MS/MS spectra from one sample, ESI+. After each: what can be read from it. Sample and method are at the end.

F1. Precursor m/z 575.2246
	365.135:999 = C20H22NaO5+
	337.105:982
	261.111:712
	366.139:399
	233.078:342 = C11H14NaO4+
	338.109:292
	339.111:166
	262.110:141
	337.020:136
	367.149:132
	473.733:132
	340.122:118
	298.995:115
	265.147:109
	293.023:105
	201.018:103
	227.180:103 = C17H23+
	263.124:101 = C13H20NaO4+
	227.947:99
	283.018:99
	188.855:94
	338.017:94
	361.056:94 = C17H13O9+
	163.093:92
	250.807:90
	279.072:90 = C10H15O9+
	257.002:88
	414.822:84
	337.068:82 = C17H14NaO6+
	461.205:82
	397.148:80
	417.072:78
	262.323:76
	279.042:76
	335.067:76
	219.056:73
What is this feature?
C31H36NaO9+; most likely C31H36O9 as [M+Na]+. No structure assigned. This scan alone may not settle the call. Retention 58 s.

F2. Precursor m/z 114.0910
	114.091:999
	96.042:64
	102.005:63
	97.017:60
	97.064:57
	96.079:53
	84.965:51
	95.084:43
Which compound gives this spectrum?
Best ion formula, uncertain: C6H12NO+. Retention 60 s.

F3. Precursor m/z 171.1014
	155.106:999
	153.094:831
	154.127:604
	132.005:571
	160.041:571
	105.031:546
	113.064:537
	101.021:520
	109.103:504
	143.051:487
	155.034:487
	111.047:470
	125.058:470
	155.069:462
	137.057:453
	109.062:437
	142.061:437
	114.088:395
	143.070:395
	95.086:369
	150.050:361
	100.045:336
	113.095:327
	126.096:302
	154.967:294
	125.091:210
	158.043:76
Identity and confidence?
Best ion formula, uncertain: C9H15O3+. Some main peaks are unassigned, so the spectrum may be mixed. Retention 74 s.

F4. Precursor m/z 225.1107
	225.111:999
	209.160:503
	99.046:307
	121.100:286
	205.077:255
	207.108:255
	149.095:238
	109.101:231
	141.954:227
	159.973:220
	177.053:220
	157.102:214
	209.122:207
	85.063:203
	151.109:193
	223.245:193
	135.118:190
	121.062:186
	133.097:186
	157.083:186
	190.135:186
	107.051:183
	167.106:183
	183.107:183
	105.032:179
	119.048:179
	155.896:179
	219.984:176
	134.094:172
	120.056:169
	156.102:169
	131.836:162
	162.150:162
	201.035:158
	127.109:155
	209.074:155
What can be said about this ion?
Best ion formula, uncertain: C10H18NaO4+. This scan alone may not settle the call. Retention 76 s.

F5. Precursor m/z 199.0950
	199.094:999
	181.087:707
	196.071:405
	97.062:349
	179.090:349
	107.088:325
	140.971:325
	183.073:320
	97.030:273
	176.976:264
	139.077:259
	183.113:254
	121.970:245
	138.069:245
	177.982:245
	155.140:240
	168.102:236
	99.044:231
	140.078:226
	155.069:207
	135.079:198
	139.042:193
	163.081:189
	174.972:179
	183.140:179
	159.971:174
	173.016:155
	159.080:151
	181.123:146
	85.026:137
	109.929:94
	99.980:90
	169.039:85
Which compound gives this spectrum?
Ion formula C8H16NaO4+; adduct and structure open. Another ion of the same compound would help confirm this. Some main peaks are unassigned, so the spectrum may be mixed. Retention 65 s.

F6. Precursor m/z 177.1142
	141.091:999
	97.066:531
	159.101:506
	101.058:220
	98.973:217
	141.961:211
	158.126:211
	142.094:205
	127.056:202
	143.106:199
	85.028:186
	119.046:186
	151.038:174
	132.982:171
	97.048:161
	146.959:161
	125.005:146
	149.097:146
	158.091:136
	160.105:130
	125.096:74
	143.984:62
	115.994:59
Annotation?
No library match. Formula: undetermined. Retention 67 s.

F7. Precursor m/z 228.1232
	149.060:999 = C9H9O2+ (C2H9NO2 lost)
	105.033:706 = C7H5O+ (C4H13NO3 lost)
	211.097:620 = C11H15O4+ (NH3 lost)
	85.103:158
	124.122:144
	109.105:137
	127.114:137
	123.044:126 = C7H7O2+ (C4H11NO2 lost)
	151.077:126
	210.060:126
	193.152:116
	173.084:114 = C11H11NO+•
	213.101:112
	211.126:109
	150.082:102
	151.114:102
	129.128:100 = C8H17O+ (C3HNO3 lost)
	99.042:98
	159.075:98
	132.090:97
	127.074:95
	153.095:95
	206.054:95
	149.095:93
	150.060:93
	167.070:93 = C9H11O3+ (C2H7NO lost)
	209.113:91
	115.033:90
	202.181:88
	210.086:84
	99.081:74 = C6H11O+ (C5H7NO3 lost)
	106.036:74
	133.109:68
	185.117:67 = C10H17O3+ (HNCO lost)
	212.103:63
	191.148:47
Which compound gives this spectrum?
C11H18NO4+; most likely C11H17NO4 as [M+H]+. No structure assigned. Retention 67 s.

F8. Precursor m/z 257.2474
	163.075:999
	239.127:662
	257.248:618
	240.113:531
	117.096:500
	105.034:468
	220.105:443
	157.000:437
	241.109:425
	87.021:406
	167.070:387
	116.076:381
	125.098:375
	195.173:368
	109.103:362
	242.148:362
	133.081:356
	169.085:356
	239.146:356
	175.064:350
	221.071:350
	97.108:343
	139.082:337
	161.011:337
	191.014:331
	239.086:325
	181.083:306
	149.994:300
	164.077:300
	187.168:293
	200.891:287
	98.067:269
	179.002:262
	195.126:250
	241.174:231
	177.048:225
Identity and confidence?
Best ion formula, uncertain: C16H33O2+. This scan alone may not settle the call. Some main peaks are unassigned, so the spectrum may be mixed. Retention 71 s.

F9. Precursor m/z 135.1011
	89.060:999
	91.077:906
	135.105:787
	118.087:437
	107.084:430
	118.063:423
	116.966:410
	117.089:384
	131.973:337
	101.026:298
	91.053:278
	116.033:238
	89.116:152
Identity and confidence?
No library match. Formula: undetermined. Precursor loses C2H6O to 89.060. Small ions: 89.060 C4H9O2+. Retention 58 s.

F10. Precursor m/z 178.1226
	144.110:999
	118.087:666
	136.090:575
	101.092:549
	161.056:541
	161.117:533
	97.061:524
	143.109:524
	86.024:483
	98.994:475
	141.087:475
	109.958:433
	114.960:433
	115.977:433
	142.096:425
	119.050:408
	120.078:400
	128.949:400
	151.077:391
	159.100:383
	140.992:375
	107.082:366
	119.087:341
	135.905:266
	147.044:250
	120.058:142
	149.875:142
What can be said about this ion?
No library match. Formula: undetermined. Precursor loses C3H9N to 119.050. Retention 77 s.

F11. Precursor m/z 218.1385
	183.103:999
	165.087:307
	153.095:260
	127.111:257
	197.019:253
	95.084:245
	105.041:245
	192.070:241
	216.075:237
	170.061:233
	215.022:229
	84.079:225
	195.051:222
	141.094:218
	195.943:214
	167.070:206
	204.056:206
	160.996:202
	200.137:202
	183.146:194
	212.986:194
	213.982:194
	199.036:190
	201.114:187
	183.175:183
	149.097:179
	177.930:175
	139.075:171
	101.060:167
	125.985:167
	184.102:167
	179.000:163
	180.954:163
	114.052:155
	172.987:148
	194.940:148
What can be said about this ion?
Ion formula C10H20NO4+; adduct and structure open. Some main peaks are unassigned, so the spectrum may be mixed. Retention 74 s.

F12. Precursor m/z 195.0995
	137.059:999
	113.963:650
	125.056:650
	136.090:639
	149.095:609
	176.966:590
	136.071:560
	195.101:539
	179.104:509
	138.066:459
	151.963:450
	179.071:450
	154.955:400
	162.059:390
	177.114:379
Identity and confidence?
Best ion formula, uncertain: C9H16NaO3+. Another ion of the same compound would help confirm this. Retention 75 s.

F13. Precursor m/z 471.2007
	337.104:999 = C18H18NaO5+ (C6H14O3 lost)
	338.110:244
	261.110:159 = C13H18NaO4+
	262.116:93
	163.074:92
	265.144:74 = C15H21O4+
	235.079:67 = C7H16NaO7+
	233.078:65 = C11H14NaO4+
	339.115:62
	326.230:59
	143.108:56 = C8H15O2+
	338.153:55
	367.099:54
	157.088:53
	277.054:51
	293.174:51
	125.096:49 = C8H13O+
	311.260:49
	340.156:49
	317.168:48
	336.416:48
	269.105:46
	267.152:45
	339.946:45
	132.111:43
	411.095:43
	225.986:42
	337.718:42
	409.110:40
	217.069:38
	238.766:37
	325.133:37
	348.978:37
	309.127:35
	309.162:34
	336.992:34
Which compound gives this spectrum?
Best ion formula, uncertain: C24H32NaO8+. Retention 61 s.

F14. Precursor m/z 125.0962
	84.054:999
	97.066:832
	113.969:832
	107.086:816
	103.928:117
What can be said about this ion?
C8H13O+; most likely C8H12O as [M+H]+. No structure assigned. Retention 60 s.

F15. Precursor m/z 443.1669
	233.078:999 = C11H14NaO4+
	233.127:160
	167.106:152 = C10H15O2+
	303.075:139
	440.396:129
	187.040:127 = C11H7O3+
	283.147:127
	132.101:121
	342.690:121
	244.996:113
	281.135:111 = C13H22NaO5+ (C9H6O3 lost)
	183.095:109
	203.058:107
	262.101:103
	295.185:103
	309.210:101
	305.096:97
	344.020:97
	261.108:93
	343.113:93 = C17H20NaO6+ (C5H8O2 lost)
	378.076:93
	426.250:93
	100.087:89
	286.271:87
	425.310:87
	441.147:85
	234.075:79
	163.073:75 = C8H12NaO2+
	318.326:69
	201.119:65
	265.145:65 = C15H21O4+ (C7H7NaO4 lost)
	345.123:65
	267.055:63
	343.150:61 = C18H24NaO5+ (C4H4O3 lost)
	409.078:61
	206.103:59
What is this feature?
Best ion formula, uncertain: C22H28NaO8+. This scan alone may not settle the call. Retention 74 s.

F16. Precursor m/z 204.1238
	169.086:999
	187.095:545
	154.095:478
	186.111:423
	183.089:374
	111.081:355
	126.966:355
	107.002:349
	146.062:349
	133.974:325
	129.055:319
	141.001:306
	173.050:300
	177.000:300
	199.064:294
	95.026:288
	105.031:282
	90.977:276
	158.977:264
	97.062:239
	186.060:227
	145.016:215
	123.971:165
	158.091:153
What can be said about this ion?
Ion formula C9H18NO4+; adduct and structure open. Some main peaks are unassigned, so the spectrum may be mixed. Retention 70 s.

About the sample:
Species: Homo sapiens
Instrument: maXis
Preparation in this study: Swabs of body sites and surfboard extracted; C18 reversed-phase LC-MS in positive mode on a maXis QTOF.
Study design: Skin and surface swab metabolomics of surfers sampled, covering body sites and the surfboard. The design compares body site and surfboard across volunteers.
Material: surfboard surface swab
Method: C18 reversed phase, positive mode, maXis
Dataset: Surferbiome Ireland
